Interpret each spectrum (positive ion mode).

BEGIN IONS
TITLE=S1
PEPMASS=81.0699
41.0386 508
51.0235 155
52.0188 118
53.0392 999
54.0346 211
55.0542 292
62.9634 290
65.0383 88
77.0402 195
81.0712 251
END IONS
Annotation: Best ion formula, uncertain: C6H9+.
Assigned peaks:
- 65.0383 C5H5+
- 55.0542 C4H7+
- 53.0392 C4H5+
- 51.0235 C4H3+
- 41.0386 C3H5+

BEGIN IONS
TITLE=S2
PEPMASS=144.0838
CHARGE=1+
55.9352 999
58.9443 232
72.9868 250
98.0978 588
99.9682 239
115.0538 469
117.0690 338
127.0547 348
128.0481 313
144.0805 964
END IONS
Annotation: Formula: undetermined. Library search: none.

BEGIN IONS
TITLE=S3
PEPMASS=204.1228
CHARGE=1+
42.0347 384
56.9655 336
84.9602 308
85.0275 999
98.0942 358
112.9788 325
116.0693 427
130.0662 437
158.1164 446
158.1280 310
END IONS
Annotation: Best ion formula, uncertain: C9H18NO4+. Some main peaks are unassigned, so the spectrum may be mixed.

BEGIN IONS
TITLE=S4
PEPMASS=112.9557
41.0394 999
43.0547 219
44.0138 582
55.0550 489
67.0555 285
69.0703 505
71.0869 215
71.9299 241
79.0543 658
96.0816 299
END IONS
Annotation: Formula: undetermined. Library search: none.

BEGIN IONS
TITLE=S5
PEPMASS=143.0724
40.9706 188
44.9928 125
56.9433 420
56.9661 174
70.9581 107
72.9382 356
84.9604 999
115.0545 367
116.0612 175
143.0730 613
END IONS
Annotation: Mass differences fit HCN to 116.0612. By mass alone: 115.0545 C9H7+. Formula: undetermined. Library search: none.

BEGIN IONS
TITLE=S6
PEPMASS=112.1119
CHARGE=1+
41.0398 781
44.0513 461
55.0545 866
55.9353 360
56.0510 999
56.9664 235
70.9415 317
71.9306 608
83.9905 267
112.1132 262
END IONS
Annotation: Best ion formula, uncertain: C7H14N+. The call may need more than this one scan.

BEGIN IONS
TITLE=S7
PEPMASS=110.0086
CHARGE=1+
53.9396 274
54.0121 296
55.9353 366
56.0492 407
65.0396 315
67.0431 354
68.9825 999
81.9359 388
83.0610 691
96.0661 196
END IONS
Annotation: Formula: undetermined. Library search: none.

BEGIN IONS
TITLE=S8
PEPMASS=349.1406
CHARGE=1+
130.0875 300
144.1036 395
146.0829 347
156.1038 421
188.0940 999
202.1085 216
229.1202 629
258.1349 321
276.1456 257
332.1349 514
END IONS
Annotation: Likely formula C17H20N2O6 ([M+H]+, ion C17H21N2O6+). This scan alone may not settle the call.
Assigned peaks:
- 332.1349 C17H20N2O5+•
- 276.1456 C15H20N2O3+•
- 258.1349 C15H18N2O2+•
- 188.0940 C11H12N2O+•
- 146.0829 C9H10N2+•

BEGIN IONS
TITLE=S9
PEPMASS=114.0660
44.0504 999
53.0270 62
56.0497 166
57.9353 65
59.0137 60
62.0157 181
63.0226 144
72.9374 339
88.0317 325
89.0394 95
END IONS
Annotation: By mass alone: 56.0497 C3H6N+. Formula: undetermined. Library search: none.

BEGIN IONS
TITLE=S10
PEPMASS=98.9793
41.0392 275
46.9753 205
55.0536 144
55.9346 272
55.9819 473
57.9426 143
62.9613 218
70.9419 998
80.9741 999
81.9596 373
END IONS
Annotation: Reads as inorganic or metal-containing ion.

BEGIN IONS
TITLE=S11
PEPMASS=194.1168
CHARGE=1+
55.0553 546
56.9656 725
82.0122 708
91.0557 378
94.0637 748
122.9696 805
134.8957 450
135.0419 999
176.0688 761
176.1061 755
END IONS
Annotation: Mass differences fit H2O to 176.1061. Formula: undetermined. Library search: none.

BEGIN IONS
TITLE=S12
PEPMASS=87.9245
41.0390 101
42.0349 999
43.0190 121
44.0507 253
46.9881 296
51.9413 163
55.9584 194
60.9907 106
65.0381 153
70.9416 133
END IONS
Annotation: Formula: undetermined. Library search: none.

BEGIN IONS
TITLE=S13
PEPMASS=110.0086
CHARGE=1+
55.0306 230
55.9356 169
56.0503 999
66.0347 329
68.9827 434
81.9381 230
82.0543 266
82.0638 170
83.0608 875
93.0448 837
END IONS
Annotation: Formula: undetermined. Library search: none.

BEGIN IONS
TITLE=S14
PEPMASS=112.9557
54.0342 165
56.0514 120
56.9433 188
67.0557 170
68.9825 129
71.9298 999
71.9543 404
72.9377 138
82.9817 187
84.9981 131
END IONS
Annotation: Formula: undetermined. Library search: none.

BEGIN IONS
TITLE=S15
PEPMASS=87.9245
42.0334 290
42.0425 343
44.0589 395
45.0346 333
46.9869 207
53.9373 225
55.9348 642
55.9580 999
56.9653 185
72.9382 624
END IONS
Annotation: Reads as inorganic or metal-containing ion.

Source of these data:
Organism: Homo sapiens
Mass spectrometer: 6545 Q-TOF LC/MS
Study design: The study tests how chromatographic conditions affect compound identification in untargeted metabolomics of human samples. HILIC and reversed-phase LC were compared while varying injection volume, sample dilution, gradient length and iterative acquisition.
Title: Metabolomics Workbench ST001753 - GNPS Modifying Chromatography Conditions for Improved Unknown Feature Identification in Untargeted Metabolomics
